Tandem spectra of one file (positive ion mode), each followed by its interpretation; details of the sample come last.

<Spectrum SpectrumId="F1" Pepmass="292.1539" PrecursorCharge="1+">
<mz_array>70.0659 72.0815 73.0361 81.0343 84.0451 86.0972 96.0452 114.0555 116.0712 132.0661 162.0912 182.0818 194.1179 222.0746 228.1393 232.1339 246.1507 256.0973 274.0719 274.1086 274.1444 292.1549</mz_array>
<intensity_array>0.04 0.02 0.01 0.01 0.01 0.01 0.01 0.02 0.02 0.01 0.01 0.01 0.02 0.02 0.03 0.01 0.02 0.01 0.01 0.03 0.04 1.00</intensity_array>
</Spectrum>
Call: Tentative composition C16H22NO4+. Retention 6.4 min.
Assigned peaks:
  70.0659: C4H8N+
  72.0815: C4H10N+
  81.0343: C5H5O+
  84.0451: C4H6NO+
  86.0972: C5H12N+
  96.0452: C5H6NO+ (C11H16O3 lost)
  114.0555: C5H8NO2+ (C11H14O2 lost)
  116.0712: C5H10NO2+ (C11H12O2 lost)
  132.0661: C5H10NO3+ (C11H12O lost)
  162.0912: C10H12NO+ (C6H10O3 lost)
  182.0818: C9H12NO3+ (C7H10O lost)
  194.1179: C11H16NO2+ (C5H6O2 lost)
  228.1393: C15H18NO+ (CH2O2 + H2O lost)
  232.1339: C14H18NO2+ (C2H4O2 lost)
  246.1507: C15H20NO2+ (CH2O2 lost)
  274.1444: C16H20NO3+ (H2O lost)
  292.1549: C16H22NO4+ precursor

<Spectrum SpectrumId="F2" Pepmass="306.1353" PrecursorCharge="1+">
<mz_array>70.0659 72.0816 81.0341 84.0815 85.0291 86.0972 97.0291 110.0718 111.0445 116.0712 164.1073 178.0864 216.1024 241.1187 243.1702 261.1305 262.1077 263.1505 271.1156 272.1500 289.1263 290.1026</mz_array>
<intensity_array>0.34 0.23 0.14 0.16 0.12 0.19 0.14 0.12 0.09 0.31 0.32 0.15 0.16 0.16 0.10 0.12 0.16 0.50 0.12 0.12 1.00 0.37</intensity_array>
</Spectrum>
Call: Neutral losses: H2S to 272.1500. Fragments with one fitting formula: 164.1073 C10H14NO+, 116.0712 C5H10NO2+, 111.0445 C6H7O2+, 110.0718 C5H8N3+, 97.0291 C5H5O2+, 86.0972 C5H12N+, 85.0291 C4H5O2+, 84.0815 C5H10N+, 81.0341 C5H5O+, 72.0816 C4H10N+, 70.0659 C4H8N+. Retention 6.4 min.

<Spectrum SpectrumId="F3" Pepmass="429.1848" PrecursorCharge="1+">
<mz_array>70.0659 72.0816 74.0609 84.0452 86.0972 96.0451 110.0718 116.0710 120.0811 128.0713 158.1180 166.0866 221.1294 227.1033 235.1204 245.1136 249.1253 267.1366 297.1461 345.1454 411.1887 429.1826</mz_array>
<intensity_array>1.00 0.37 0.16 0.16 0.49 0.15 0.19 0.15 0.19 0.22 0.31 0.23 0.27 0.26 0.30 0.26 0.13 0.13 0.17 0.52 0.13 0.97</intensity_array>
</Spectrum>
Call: Fragments with one fitting formula: 158.1180 C8H16NO2+, 128.0713 C6H10NO2+, 120.0811 C8H10N+, 116.0710 C5H10NO2+, 110.0718 C5H8N3+, 96.0451 C5H6NO+, 86.0972 C5H12N+, 84.0452 C4H6NO+, 72.0816 C4H10N+, 70.0659 C4H8N+. Retention 6.4 min.

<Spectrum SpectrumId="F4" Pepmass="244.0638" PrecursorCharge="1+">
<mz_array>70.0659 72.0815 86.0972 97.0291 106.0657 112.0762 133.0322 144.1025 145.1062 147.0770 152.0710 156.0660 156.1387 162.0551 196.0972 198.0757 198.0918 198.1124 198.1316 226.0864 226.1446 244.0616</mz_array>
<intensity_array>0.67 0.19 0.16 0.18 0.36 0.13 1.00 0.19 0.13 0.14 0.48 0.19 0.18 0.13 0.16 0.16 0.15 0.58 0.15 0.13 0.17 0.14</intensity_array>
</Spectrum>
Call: Fragments with one fitting formula: 156.0660 C7H10NO3+, 152.0710 C8H10NO2+, 112.0762 C6H10NO+, 106.0657 C7H8N+, 97.0291 C5H5O2+, 86.0972 C5H12N+, 72.0815 C4H10N+, 70.0659 C4H8N+. Retention 6.5 min.

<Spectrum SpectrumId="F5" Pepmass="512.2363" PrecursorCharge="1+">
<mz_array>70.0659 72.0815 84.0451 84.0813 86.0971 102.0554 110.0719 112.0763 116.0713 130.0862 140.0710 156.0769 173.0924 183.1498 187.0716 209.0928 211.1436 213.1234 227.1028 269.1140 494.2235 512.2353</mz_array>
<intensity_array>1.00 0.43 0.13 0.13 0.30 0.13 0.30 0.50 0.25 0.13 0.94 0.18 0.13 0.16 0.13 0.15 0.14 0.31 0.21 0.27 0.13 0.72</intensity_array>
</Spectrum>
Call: Fragments with one fitting formula: 173.0924 C7H13N2O3+, 140.0710 C7H10NO2+, 116.0713 C5H10NO2+, 112.0763 C6H10NO+, 110.0719 C5H8N3+, 102.0554 C4H8NO2+, 86.0971 C5H12N+, 84.0813 C5H10N+, 84.0451 C4H6NO+, 72.0815 C4H10N+, 70.0659 C4H8N+. Retention 6.5 min.

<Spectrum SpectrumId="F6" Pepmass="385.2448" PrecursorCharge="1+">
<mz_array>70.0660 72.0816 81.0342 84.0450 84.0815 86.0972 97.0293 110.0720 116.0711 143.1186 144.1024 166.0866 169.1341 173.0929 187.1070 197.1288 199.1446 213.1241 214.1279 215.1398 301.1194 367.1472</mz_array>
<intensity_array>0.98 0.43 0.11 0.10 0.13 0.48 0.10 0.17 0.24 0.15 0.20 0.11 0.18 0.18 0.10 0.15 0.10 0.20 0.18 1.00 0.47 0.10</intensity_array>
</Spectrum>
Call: Tentative composition C18H33N4O5+. This ion alone may not settle the call. Retention 6.5 min.
Assigned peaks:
  70.0660: C4H8N+
  72.0816: C4H10N+
  81.0342: C5H5O+
  84.0450: C4H6NO+
  84.0815: C5H10N+
  86.0972: C5H12N+
  97.0293: C5H5O2+
  110.0720: C5H8N3+
  116.0711: C5H10NO2+
  143.1186: C7H15N2O+
  144.1024: C7H14NO2+
  166.0866: C9H12NO2+
  169.1341: C9H17N2O+
  173.0929: C7H13N2O3+
  197.1288: C10H17N2O2+ (C8H16N2O3 lost)
  199.1446: C10H19N2O2+ (C8H14N2O3 lost)
  213.1241: C10H17N2O3+ (C8H16N2O2 lost)
  215.1398: C10H19N2O3+ (C8H14N2O2 lost)

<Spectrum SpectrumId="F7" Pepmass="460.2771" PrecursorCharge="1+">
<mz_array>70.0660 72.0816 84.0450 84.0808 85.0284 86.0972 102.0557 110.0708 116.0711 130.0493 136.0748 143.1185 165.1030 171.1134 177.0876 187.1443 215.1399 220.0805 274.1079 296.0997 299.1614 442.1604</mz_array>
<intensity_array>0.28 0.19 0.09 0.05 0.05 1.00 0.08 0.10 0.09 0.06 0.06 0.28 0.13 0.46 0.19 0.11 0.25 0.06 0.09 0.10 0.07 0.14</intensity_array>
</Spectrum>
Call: Tentative composition C20H38N5O7+. This ion alone may not settle the call. Retention 6.5 min.
Assigned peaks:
  70.0660: C4H8N+
  72.0816: C4H10N+
  84.0450: C4H6NO+
  84.0808: C5H10N+
  85.0284: C4H5O2+
  86.0972: C5H12N+
  102.0557: C4H8NO2+
  110.0708: C5H8N3+
  116.0711: C5H10NO2+
  143.1185: C7H15N2O+
  165.1030: C9H13N2O+
  171.1134: C8H15N2O2+
  177.0876: C6H13N2O4+
  187.1443: C9H19N2O2+
  215.1399: C10H19N2O3+
  299.1614: C14H23N2O5+ (C6H15N3O2 lost)

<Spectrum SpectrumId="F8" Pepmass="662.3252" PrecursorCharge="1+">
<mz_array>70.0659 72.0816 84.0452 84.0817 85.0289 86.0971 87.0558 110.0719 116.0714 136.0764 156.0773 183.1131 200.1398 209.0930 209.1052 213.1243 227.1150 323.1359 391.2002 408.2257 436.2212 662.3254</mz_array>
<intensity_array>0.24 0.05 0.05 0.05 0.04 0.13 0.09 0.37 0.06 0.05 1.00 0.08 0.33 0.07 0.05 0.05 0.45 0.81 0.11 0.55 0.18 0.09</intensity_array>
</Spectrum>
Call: Fragments with one fitting formula: 156.0773 C6H10N3O2+, 136.0764 C8H10NO+, 116.0714 C5H10NO2+, 110.0719 C5H8N3+, 87.0558 C3H7N2O+, 86.0971 C5H12N+, 72.0816 C4H10N+, 70.0659 C4H8N+. Retention 6.5 min.

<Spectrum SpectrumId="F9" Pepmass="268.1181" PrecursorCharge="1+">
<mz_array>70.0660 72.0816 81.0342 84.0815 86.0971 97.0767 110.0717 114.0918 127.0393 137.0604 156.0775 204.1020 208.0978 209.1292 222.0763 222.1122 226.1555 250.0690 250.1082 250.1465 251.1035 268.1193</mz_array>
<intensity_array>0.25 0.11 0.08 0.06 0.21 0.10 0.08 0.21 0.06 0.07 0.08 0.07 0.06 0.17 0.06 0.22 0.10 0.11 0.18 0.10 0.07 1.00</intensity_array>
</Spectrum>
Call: Tentative composition C13H18NO5+. Retention 6.5 min.
Assigned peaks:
  70.0660: C4H8N+ (C9H10O5 lost)
  72.0816: C4H10N+ (C9H8O5 lost)
  81.0342: C5H5O+ (C8H13NO4 lost)
  84.0815: C5H10N+ (C8H8O5 lost)
  86.0971: C5H12N+ (C8H6O5 lost)
  114.0918: C6H12NO+ (C7H6O4 lost)
  127.0393: C6H7O3+ (C7H11NO2 lost)
  137.0604: C8H9O2+ (C5H9NO3 lost)
  204.1020: C12H14NO2+ (CH2O2 + H2O lost)
  208.0978: C11H14NO3+ (C2H4O2 lost)
  222.0763: C11H12NO4+ (C2H6O lost)
  250.1082: C13H16NO4+ (H2O lost)
  268.1193: C13H18NO5+ precursor

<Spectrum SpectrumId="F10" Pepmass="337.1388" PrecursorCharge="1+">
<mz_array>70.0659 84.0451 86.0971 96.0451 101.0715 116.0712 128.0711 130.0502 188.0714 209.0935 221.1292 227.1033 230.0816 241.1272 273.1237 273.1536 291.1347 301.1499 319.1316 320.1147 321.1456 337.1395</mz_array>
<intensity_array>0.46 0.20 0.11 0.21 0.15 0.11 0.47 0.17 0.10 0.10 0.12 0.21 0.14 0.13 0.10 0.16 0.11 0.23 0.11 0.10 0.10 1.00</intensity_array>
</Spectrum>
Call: The ion is C16H21N2O6+. A better scan would help confirm this. Retention 6.5 min.
Assigned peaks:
  70.0659: C4H8N+
  84.0451: C4H6NO+
  86.0971: C5H12N+
  96.0451: C5H6NO+
  101.0715: C4H9N2O+
  116.0712: C5H10NO2+
  128.0711: C6H10NO2+
  130.0502: C5H8NO3+
  188.0714: C11H10NO2+ (C5H11NO4 lost)
  209.0935: C10H13N2O3+ (C6H8O3 lost)
  221.1292: C12H17N2O2+ (C4H4O4 lost)
  227.1033: C10H15N2O4+ (C6H6O2 lost)
  230.0816: C13H12NO3+ (C3H9NO3 lost)
  273.1237: C15H17N2O3+ (CH2O2 + H2O lost)
  291.1347: C15H19N2O4+ (CH2O2 lost)
  320.1147: C16H18NO6+ (NH3 lost)
  337.1395: C16H21N2O6+ precursor

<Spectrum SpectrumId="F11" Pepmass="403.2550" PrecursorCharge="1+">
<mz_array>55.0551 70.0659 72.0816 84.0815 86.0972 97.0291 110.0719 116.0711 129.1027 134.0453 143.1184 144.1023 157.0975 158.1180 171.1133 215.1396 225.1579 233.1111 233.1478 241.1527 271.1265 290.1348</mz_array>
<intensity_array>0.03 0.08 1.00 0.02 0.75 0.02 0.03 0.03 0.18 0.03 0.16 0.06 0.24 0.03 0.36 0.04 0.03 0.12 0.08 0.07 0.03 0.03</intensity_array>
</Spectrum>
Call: C18H35N4O6+; most likely C18H34N4O6 as [M+H]+. No structure assigned. Retention 6.5 min.
Assigned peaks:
  70.0659: C4H8N+
  72.0816: C4H10N+
  86.0972: C5H12N+
  129.1027: C6H13N2O+
  143.1184: C7H15N2O+
  144.1023: C7H14NO2+
  157.0975: C7H13N2O2+
  171.1133: C8H15N2O2+

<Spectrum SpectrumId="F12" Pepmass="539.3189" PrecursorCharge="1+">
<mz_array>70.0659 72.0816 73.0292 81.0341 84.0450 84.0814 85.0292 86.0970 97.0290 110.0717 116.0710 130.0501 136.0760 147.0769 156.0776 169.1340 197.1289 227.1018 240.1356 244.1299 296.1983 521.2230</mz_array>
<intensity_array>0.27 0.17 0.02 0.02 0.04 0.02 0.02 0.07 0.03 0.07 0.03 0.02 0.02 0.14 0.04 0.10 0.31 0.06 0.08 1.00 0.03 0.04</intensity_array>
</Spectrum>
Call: Tentatively CC(C)C(N)C(=O)N1CCCC1C(=O)NC(C(=O)N1CCCC1C(=O)NC(CCC(N)=O)C(=O)O)C(C)C or a related isomer (C25H42N6O7, [M+H]+). Retention 6.5 min.
Assigned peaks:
  70.0659: C4H8N+
  72.0816: C4H10N+
  86.0970: C5H12N+
  110.0717: C5H8N3+
  147.0769: C5H11N2O3+
  156.0776: C6H10N3O2+
  169.1340: C9H17N2O+
  197.1289: C10H17N2O2+
  240.1356: C11H18N3O3+
  244.1299: C10H18N3O4+
Chance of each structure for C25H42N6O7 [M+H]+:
  CC(C)C(N)C(=O)N1CCCC1C(=O)NC(C(=O)N1CCCC1C(=O)NC(CCC(N)=O)C(=O)O)C(C)C: 60%
  other: 40%

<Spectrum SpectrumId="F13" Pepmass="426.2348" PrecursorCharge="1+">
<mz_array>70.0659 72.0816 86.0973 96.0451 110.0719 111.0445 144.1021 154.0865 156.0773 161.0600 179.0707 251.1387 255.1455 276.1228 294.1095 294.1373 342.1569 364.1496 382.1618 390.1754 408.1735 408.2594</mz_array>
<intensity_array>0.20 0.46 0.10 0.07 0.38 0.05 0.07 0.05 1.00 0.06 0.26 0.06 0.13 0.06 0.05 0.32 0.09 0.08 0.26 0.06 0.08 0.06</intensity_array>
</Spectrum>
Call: Fragments with one fitting formula: 156.0773 C6H10N3O2+, 154.0865 C8H12NO2+, 144.1021 C7H14NO2+, 111.0445 C6H7O2+, 110.0719 C5H8N3+, 96.0451 C5H6NO+, 86.0973 C5H12N+, 72.0816 C4H10N+, 70.0659 C4H8N+. Retention 6.5 min.

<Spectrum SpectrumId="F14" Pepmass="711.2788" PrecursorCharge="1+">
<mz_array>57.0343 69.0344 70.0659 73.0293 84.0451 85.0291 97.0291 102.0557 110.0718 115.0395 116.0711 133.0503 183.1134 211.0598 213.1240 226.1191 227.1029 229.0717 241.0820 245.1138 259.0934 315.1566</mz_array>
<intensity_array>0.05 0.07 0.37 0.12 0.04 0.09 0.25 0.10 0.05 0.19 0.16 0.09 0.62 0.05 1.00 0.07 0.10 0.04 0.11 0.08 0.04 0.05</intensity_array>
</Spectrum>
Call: Fragments with one fitting formula: 133.0503 C5H9O4+, 116.0711 C5H10NO2+, 115.0395 C5H7O3+, 110.0718 C5H8N3+, 102.0557 C4H8NO2+, 97.0291 C5H5O2+, 85.0291 C4H5O2+, 70.0659 C4H8N+. Retention 6.5 min.

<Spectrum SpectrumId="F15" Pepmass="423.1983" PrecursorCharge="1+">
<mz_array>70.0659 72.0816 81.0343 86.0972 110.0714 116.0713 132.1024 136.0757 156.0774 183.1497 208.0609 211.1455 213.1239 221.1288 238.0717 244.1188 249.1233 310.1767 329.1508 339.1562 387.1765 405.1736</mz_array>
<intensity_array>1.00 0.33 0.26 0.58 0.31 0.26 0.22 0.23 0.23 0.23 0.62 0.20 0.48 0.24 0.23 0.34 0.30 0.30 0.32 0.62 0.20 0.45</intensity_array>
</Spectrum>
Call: Fragments with one fitting formula: 156.0774 C6H10N3O2+, 132.1024 C6H14NO2+, 116.0713 C5H10NO2+, 110.0714 C5H8N3+, 86.0972 C5H12N+, 81.0343 C5H5O+, 72.0816 C4H10N+, 70.0659 C4H8N+. Formula candidates: C18H27N6O6+, score 0.20. Retention 6.5 min.

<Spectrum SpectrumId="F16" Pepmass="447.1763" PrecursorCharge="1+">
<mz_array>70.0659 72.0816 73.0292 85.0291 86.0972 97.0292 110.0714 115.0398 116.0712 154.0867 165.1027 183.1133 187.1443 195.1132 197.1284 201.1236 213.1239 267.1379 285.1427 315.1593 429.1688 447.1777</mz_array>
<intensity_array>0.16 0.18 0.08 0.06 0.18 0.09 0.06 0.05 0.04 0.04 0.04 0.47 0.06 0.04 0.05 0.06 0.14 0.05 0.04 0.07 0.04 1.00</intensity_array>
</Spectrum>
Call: C22H27N2O8+; most likely C22H26N2O8 as [M+H]+. No structure assigned. A better scan would help confirm this. Retention 6.5 min.
Assigned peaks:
  70.0659: C4H8N+
  72.0816: C4H10N+
  73.0292: C3H5O2+
  85.0291: C4H5O2+
  86.0972: C5H12N+
  97.0292: C5H5O2+
  115.0398: C5H7O3+
  116.0712: C5H10NO2+
  154.0867: C8H12NO2+
  165.1027: C9H13N2O+
  183.1133: C9H15N2O2+
  187.1443: C9H19N2O2+
  195.1132: C10H15N2O2+
  197.1284: C10H17N2O2+
  201.1236: C9H17N2O3+
  213.1239: C10H17N2O3+
  429.1688: C22H25N2O7+ (H2O lost)
  447.1777: C22H27N2O8+ precursor

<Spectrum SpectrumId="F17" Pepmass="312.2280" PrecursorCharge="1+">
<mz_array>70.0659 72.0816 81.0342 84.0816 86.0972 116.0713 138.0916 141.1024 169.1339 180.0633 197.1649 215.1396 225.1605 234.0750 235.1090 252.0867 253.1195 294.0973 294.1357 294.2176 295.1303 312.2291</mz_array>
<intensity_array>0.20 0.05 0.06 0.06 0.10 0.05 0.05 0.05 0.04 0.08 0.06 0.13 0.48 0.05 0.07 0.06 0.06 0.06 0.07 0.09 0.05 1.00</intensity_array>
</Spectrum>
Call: Tentative composition C16H30N3O3+. Retention 6.5 min.
Assigned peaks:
  70.0659: C4H8N+
  72.0816: C4H10N+
  81.0342: C5H5O+
  84.0816: C5H10N+
  86.0972: C5H12N+
  116.0713: C5H10NO2+ (C11H20N2O lost)
  138.0916: C8H12NO+ (C8H18N2O2 lost)
  141.1024: C7H13N2O+ (C9H17NO2 lost)
  169.1339: C9H17N2O+ (C7H13NO2 lost)
  197.1649: C11H21N2O+ (C5H9NO2 lost)
  215.1396: C10H19N2O3+ (C6H11N lost)
  225.1605: C12H21N2O2+ (C4H9NO lost)
  312.2291: C16H30N3O3+ precursor

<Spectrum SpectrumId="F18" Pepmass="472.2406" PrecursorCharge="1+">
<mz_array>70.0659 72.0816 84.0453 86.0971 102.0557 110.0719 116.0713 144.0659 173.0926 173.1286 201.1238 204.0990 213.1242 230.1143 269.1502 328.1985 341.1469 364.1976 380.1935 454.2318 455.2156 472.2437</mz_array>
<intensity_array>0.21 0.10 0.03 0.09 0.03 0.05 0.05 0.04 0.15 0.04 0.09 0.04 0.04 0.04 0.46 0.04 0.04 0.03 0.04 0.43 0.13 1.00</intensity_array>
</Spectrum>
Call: Neutral losses: NH3 to 455.2156, H2O to 454.2318. Formula candidates: C20H34N5O8+, score 0.52. Top candidate: [M+H]+ of C20H33N5O8. Under C20H34N5O8+: main product ions: 455.2156 C20H31N4O8+, 454.2318 C20H32N5O7+, 380.1935 C17H26N5O5+, 364.1976 C16H30NO8+, 341.1469 C14H21N4O6+, 269.1502 C13H21N2O4+, 230.1143 C9H16N3O4+, 213.1242 C10H17N2O3+, 204.0990 C7H14N3O4+, 201.1238 C9H17N2O3+, 173.1286 C8H17N2O2+, 173.0926 C7H13N2O3+, 144.0659 C6H10NO3+, 116.0713 C5H10NO2+, 110.0719 C5H8N3+, 102.0557 C4H8NO2+, 86.0971 C5H12N+, 84.0453 C4H6NO+, 72.0816 C4H10N+, 70.0659 C4H8N+. Retention 6.5 min.

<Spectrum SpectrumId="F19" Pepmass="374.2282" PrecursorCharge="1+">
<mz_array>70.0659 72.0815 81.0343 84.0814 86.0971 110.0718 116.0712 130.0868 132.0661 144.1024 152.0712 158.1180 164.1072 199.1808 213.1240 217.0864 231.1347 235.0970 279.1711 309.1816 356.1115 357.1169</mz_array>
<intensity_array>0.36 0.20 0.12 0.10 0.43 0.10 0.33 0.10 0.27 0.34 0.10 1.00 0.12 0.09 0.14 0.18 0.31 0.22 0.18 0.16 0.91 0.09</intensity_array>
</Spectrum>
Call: Tentative composition C17H32N3O6+. Retention 6.5 min.
Assigned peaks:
  70.0659: C4H8N+
  72.0815: C4H10N+
  81.0343: C5H5O+
  84.0814: C5H10N+
  86.0971: C5H12N+
  110.0718: C5H8N3+
  116.0712: C5H10NO2+
  130.0868: C6H12NO2+
  132.0661: C5H10NO3+
  144.1024: C7H14NO2+
  152.0712: C8H10NO2+
  158.1180: C8H16NO2+
  164.1072: C10H14NO+
  199.1808: C11H23N2O+ (C6H9NO5 lost)
  213.1240: C10H17N2O3+ (C7H15NO3 lost)
  231.1347: C10H19N2O4+ (C7H13NO2 lost)
  279.1711: C15H23N2O3+ (C2H9NO3 lost)
  309.1816: C16H25N2O4+ (CH7NO2 lost)

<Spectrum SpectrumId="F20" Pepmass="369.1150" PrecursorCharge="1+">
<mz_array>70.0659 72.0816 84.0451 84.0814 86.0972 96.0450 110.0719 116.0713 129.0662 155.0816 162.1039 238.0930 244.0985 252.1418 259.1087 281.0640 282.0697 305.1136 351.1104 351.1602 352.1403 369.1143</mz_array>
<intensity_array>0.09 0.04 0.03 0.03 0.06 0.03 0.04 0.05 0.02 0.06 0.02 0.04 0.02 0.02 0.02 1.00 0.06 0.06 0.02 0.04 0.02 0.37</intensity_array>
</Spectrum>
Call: Fragments with one fitting formula: 155.0816 C7H11N2O2+, 116.0713 C5H10NO2+, 86.0972 C5H12N+, 70.0659 C4H8N+. Formula candidates: C13H17N6O7+, score 0.23. Retention 6.5 min.

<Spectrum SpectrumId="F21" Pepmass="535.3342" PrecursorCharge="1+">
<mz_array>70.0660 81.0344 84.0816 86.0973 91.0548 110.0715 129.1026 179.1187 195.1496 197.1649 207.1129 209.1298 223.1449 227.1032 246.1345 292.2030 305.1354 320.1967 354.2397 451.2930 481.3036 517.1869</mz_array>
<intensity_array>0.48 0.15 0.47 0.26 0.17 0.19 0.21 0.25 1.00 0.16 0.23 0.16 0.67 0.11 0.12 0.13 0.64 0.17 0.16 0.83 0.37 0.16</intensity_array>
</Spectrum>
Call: Fragments with one fitting formula: 129.1026 C6H13N2O+, 110.0715 C5H8N3+, 91.0548 C7H7+, 86.0973 C5H12N+, 84.0816 C5H10N+. Retention 6.5 min.

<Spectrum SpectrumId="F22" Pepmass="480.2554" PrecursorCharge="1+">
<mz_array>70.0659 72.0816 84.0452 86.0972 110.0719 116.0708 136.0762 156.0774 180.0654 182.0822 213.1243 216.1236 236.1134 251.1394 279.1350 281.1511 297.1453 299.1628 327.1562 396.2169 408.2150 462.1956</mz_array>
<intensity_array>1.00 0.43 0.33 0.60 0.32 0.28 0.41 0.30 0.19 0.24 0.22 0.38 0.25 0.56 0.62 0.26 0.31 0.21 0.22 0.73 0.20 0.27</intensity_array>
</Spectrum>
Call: Tentative composition C20H38N3O10+. This ion alone may not settle the call. Retention 6.5 min.
Assigned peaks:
  70.0659: C4H8N+
  72.0816: C4H10N+
  84.0452: C4H6NO+
  86.0972: C5H12N+
  110.0719: C5H8N3+
  116.0708: C5H10NO2+
  136.0762: C8H10NO+
  156.0774: C6H10N3O2+
  180.0654: C9H10NO3+
  182.0822: C9H12NO3+
  213.1243: C10H17N2O3+
  216.1236: C10H18NO4+
  236.1134: C9H18NO6+
  251.1394: C13H19N2O3+
  408.2150: C20H30N3O6+ (H8O4 lost)

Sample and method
Source given for the study: cereal vinegar sediment (food)
Mass spectrometer: Q Exactive HF-X
Material: cereal vinegar sediment
Method: positive mode, HSS T3, Q Exactive HF-X
Extract: 80% methanol
Title: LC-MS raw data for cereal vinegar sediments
